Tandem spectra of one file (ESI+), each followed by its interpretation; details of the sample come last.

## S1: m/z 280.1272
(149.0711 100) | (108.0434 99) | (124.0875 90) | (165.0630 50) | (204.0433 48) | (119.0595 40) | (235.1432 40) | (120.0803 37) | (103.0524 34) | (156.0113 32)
Fragments with one fitting formula: 120.0803 C8H10N+, 119.0595 C7H7N2+. Possible markers: 120.0803 (phenylalanine immonium). Candidate ion formulas, none certain: C13H18N3O4+, score 0.23. Eluted at 3.0 min.

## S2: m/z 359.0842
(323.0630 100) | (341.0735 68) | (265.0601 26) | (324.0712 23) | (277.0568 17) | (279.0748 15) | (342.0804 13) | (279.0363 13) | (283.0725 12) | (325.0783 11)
Tentative composition C17H15N2O7+. A better scan would help confirm this. Eluted at 2.4 min.

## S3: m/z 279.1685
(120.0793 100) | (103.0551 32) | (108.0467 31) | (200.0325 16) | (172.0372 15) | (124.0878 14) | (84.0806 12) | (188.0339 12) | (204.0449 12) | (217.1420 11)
Tentative composition C15H23N2O3+. Eluted at 3.3 min.

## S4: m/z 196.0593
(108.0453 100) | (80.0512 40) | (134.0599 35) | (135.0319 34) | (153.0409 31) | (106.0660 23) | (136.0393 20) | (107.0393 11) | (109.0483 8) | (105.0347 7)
Tentative composition C9H10NO4+. This spectrum alone may not be enough to confirm it. Eluted at 0.6 min.

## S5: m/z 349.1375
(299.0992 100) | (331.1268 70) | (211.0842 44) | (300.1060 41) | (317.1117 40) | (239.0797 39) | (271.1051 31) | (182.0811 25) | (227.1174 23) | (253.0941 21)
C17H21N2O6+; most likely C17H20N2O6 as [M+H]+. No structure assigned. Eluted at 3.1 min.
Annotated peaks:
  331.1268 C17H19N2O5+ loss of H2O
  317.1117 C16H17N2O5+ loss of CH4O
  271.1051 C12H17NO6+•
  253.0941 C12H15NO5+•
  227.1174 C14H15N2O+
  211.0842 C10H13NO4+•
  182.0811 C9H12NO3+

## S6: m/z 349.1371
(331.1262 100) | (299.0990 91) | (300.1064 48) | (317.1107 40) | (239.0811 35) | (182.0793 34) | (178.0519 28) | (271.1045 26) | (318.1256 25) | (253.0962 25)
C17H21N2O6+; most likely C17H20N2O6 as [M+H]+. No structure assigned. Eluted at 3.0 min.

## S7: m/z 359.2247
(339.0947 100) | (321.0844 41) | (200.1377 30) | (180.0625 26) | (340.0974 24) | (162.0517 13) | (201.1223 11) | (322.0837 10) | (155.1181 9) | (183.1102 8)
No annotation. Eluted at 3.2 min.

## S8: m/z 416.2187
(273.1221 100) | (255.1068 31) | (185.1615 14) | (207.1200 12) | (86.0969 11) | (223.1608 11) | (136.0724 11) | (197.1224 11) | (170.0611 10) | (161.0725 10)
No confident match or formula. Eluted at 3.2 min.

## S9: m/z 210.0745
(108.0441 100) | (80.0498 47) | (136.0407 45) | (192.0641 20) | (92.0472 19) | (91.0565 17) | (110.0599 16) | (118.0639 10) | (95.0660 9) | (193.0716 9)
Tentative composition C10H12NO4+. Another ion of the same compound would help confirm this. Eluted at 3.3 min.
Annotated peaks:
  192.0641 C10H10NO3+ loss of H2O
  118.0639 C8H8N+ loss of C2H4O4
  110.0599 C6H8NO+
  108.0441 C6H6NO+
  80.0498 C5H6N+

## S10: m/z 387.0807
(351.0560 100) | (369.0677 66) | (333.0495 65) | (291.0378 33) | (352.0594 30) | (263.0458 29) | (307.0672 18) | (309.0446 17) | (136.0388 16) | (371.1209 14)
Unknown. Eluted at 2.7 min.

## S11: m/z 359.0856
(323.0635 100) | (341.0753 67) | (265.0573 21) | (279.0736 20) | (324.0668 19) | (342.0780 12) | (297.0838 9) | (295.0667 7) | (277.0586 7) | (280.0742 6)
C17H15N2O7+; most likely C17H14N2O7 as [M+H]+. No structure assigned. Eluted at 2.5 min.

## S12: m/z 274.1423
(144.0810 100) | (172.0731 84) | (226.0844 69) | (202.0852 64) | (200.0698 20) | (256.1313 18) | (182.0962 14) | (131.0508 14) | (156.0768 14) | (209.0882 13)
C16H20NO3+; most likely C16H19NO3 as [M+H]+. No structure assigned. Eluted at 3.3 min.
Annotated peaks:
  202.0852 C12H12NO2+ loss of C4H8O
  200.0698 C12H10NO2+ loss of C4H10O
  182.0962 C13H12N+ loss of C3H8O3
  144.0810 C10H10N+

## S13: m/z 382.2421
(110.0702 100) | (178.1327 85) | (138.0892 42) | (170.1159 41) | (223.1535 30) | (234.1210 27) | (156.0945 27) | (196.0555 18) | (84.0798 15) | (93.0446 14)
Tentative composition C18H32N5O4+. A better scan would help confirm this. Eluted at 3.0 min.
Annotated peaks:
  178.1327 C10H16N3+
  138.0892 C6H10N4+•
  110.0702 C5H8N3+
  93.0446 C5H5N2+
  84.0798 C5H10N+
Chance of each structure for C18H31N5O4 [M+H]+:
  CC(C)CC(N)C(=O)NC(Cc1cnc[nH]1)C(=O)NC(CC(C)C)C(=O)O: 11%
  CC(C)CC(NC(=O)C(CC(C)C)NC(=O)C(N)Cc1cnc[nH]1)C(=O)O: 11%
  CCC(C)C(NC(=O)C(N)Cc1cnc[nH]1)C(=O)NC(CC(C)C)C(=O)O: 9%
  CCC(C)C(NC(=O)C(NC(=O)C(N)Cc1cnc[nH]1)C(C)CC)C(=O)O: 7%
  CCC(C)C(NC(=O)C(Cc1cnc[nH]1)NC(=O)C(N)CC(C)C)C(=O)O: 5%
  other: 57%

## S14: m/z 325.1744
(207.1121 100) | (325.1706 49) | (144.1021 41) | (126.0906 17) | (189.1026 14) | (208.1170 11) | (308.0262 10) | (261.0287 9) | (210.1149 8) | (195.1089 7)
Tentative composition C16H25N2O5+. A better scan would help confirm this. Eluted at 2.9 min.
Annotated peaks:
  207.1121 C11H15N2O2+
  189.1026 C11H13N2O+
  144.1021 C7H14NO2+
  126.0906 C7H12NO+

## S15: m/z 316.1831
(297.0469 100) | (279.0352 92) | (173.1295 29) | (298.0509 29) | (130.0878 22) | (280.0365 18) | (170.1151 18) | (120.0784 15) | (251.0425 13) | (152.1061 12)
Not annotated. Eluted at 2.7 min.

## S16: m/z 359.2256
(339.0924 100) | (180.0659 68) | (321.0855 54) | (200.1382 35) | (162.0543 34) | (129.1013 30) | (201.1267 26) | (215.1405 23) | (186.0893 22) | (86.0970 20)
Not annotated. Eluted at 3.2 min.

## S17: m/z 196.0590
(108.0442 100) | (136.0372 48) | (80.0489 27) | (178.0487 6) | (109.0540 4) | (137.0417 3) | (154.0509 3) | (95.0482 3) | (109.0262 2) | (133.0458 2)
Likely N-Acetyl Mesalazine, CC(=O)Nc1ccc(O)c(C(=O)O)c1 (C9H9NO4, [M+H]+). Likely class: Benzene and substituted derivatives. Eluted at 1.4 min.
Annotated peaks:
  178.0487 C9H8NO3+ loss of H2O
  108.0442 C6H6NO+ loss of C3H4O3
  80.0489 C5H6N+
Chance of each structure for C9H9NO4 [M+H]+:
  N-Acetyl Mesalazine, CC(=O)Nc1ccc(O)c(C(=O)O)c1: 85%
  other: 15%

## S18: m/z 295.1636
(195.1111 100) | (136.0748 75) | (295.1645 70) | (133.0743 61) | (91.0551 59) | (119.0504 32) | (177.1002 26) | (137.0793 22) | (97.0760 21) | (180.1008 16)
Composition C15H23N2O4+; not identified further. A better scan would help confirm this. Eluted at 3.0 min.

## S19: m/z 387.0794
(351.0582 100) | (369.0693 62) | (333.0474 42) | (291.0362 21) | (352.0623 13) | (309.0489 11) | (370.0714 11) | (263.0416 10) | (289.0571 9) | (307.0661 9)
C18H15N2O8+; most likely C18H14N2O8 as [M+H]+. No structure assigned. Eluted at 2.8 min.
Annotated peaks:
  369.0693 C18H13N2O7+ loss of H2O
  333.0474 C15H11NO8+•
  309.0489 C16H9N2O5+ loss of C2H6O3
  291.0362 C13H9NO7+•

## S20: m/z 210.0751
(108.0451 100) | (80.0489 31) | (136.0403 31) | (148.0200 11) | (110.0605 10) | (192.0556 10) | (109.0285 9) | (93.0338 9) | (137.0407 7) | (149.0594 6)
Fragments with one fitting formula: 109.0285 C6H5O2+, 93.0338 C6H5O+, 80.0489 C5H6N+. Eluted at 3.3 min.

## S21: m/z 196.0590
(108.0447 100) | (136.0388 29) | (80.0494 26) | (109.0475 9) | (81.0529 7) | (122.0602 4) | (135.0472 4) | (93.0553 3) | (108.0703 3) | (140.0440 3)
Likely N-Acetyl Mesalazine, CC(=O)Nc1ccc(O)c(C(=O)O)c1 (C9H9NO4, [M+H]+). Eluted at 2.4 min.
Annotated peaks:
  136.0388 C7H6NO2+ loss of C2H4O2
  108.0447 C6H6NO+ loss of C3H4O3
  80.0494 C5H6N+
Chance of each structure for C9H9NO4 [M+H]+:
  N-Acetyl Mesalazine, CC(=O)Nc1ccc(O)c(C(=O)O)c1: 82%
  other: 18%

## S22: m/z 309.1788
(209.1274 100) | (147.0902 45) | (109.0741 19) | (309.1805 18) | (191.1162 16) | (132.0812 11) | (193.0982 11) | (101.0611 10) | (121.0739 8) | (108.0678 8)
C16H25N2O4+; most likely C16H24N2O4 as [M+H]+. No structure assigned. Eluted at 3.2 min.
Annotated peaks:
  309.1805 C16H25N2O4+ precursor
  209.1274 C11H17N2O2+
  132.0812 C9H10N+

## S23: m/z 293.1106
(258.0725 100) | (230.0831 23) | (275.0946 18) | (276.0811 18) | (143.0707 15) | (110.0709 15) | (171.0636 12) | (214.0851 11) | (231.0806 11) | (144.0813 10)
Tentative composition C14H17N2O5+. Eluted at 3.2 min.

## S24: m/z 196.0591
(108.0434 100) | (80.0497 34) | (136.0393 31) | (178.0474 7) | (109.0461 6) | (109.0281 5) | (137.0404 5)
Likely N-Acetyl Mesalazine, CC(=O)Nc1ccc(O)c(C(=O)O)c1 (C9H9NO4, [M+H]+). Eluted at 0.8 min.
Annotated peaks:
  136.0393 C7H6NO2+ loss of C2H4O2
  109.0281 C6H5O2+ loss of C3H5NO2
  108.0434 C6H6NO+ loss of C3H4O3
  80.0497 C5H6N+
Chance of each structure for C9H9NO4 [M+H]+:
  N-Acetyl Mesalazine, CC(=O)Nc1ccc(O)c(C(=O)O)c1: 85%
  other: 15%

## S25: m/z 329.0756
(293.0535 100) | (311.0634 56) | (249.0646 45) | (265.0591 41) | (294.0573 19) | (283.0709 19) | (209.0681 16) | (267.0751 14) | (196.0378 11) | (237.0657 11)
C16H13N2O6+; most likely C16H12N2O6 as [M+H]+. No structure assigned. Eluted at 2.6 min.

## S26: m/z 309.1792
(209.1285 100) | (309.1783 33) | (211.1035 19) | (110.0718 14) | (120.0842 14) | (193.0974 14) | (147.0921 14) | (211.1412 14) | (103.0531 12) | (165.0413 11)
Tentative composition C16H25N2O4+. Eluted at 3.1 min.
Annotated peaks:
  309.1783 C16H25N2O4+ precursor
  209.1285 C11H17N2O2+
  193.0974 C10H13N2O2+
  165.0413 C8H7NO3+•
  147.0921 C9H11N2+
  103.0531 C8H7+

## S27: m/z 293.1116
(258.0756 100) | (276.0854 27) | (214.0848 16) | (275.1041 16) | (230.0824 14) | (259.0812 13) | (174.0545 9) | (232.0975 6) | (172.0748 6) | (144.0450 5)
Tentative composition C14H17N2O5+. A better scan would help confirm this. Eluted at 3.3 min.
Annotated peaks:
  276.0854 C14H14NO5+ loss of NH3
  258.0756 C14H12NO4+ loss of H2O + NH3
  214.0848 C13H12NO2+ loss of CH5NO3
  174.0545 C10H8NO2+
  172.0748 C11H10NO+

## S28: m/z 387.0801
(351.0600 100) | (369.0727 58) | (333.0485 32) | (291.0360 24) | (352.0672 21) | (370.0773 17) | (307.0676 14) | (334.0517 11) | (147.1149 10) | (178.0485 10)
C18H15N2O8+; most likely C18H14N2O8 as [M+H]+. No structure assigned. A better scan would help confirm this. Eluted at 2.7 min.
Annotated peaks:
  352.0672 C18H12N2O6+•
  351.0600 C18H11N2O6+ loss of 2 H2O
  307.0676 C14H13NO7+•
  291.0360 C13H9NO7+•
  178.0485 C9H8NO3+

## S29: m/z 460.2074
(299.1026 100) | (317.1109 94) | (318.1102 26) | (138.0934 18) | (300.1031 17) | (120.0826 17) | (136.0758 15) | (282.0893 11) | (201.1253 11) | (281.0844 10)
Fragments with one fitting formula: 136.0758 C8H10NO+. Possible markers: 136.0758 (tyrosine immonium). Eluted at 3.3 min.

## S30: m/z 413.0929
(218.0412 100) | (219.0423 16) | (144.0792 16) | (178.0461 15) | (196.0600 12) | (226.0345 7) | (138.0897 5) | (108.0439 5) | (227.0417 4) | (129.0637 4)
Likely N-Acetyl Mesalazine, CC(=O)Nc1ccc(O)c(C(=O)O)c1 (C9H9NO4, [2M+Na]+). Another ion of the same compound would help confirm this. Eluted at 3.0 min.
Annotated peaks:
  227.0417 C10H8N2NaO3+
  226.0345 C9H8NO6+
  218.0412 C9H9NNaO4+
  196.0600 C9H10NO4+
  178.0461 C7H9NNaO3+
  108.0439 C6H6NO+

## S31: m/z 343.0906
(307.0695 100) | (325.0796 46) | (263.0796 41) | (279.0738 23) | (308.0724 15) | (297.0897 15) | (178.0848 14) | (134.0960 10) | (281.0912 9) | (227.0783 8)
C17H15N2O6+; most likely C17H14N2O6 as [M+H]+. No structure assigned. Eluted at 3.0 min.

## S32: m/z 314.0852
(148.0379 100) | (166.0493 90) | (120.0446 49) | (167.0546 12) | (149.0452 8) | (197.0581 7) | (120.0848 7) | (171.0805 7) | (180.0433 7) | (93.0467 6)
Tentative composition C13H16NO8+. A better scan would help confirm this. Eluted at 3.3 min.
Annotated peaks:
  171.0805 C12H11O+
  166.0493 C8H8NO3+
  148.0379 C8H6NO2+
  120.0446 C7H6NO+

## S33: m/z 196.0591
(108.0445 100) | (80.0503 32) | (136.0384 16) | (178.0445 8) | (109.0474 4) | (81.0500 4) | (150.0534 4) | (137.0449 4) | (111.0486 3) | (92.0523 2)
Likely N-Acetyl Mesalazine, CC(=O)Nc1ccc(O)c(C(=O)O)c1 (C9H9NO4, [M+H]+). Likely class: Benzene and substituted derivatives. A better scan would help confirm this. Eluted at 2.5 min.
Annotated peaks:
  136.0384 C7H6NO2+ loss of C2H4O2
  108.0445 C6H6NO+ loss of C3H4O3
Chance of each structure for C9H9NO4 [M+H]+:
  N-Acetyl Mesalazine, CC(=O)Nc1ccc(O)c(C(=O)O)c1: 82%
  other: 18%

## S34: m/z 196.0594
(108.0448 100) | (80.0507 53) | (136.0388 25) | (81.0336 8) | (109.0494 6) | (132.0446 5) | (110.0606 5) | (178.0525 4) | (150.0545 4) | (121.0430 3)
Likely N-Acetyl Mesalazine, CC(=O)Nc1ccc(O)c(C(=O)O)c1 (C9H9NO4, [M+H]+). Eluted at 1.9 min.
Annotated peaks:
  136.0388 C7H6NO2+ loss of C2H4O2
  132.0446 C8H6NO+ loss of CH2O2 + H2O
  110.0606 C6H8NO+ loss of C3H2O3
  108.0448 C6H6NO+ loss of C3H4O3
  81.0336 C5H5O+
Chance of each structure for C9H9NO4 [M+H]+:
  N-Acetyl Mesalazine, CC(=O)Nc1ccc(O)c(C(=O)O)c1: 82%
  other: 18%

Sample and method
Listed for the study as a whole: Homo sapiens, Bacteria
Acquired on: Orbitrap Fusion
Study design: Fecal samples from patients with ulcerative colitis of varying endoscopic severity were profiled by metabolomics and TMT metaproteomics. The design compares severity groups (UC 1 to 5) based on clinical endoscopic scores.
Preparation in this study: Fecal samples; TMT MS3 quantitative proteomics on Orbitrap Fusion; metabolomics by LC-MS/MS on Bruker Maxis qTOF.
Data set: UC Severity Multiomics MSV000082094
Keywords: Ulcerative Colitis, Metaproteomics, Quantitative Proteomics
MassIVE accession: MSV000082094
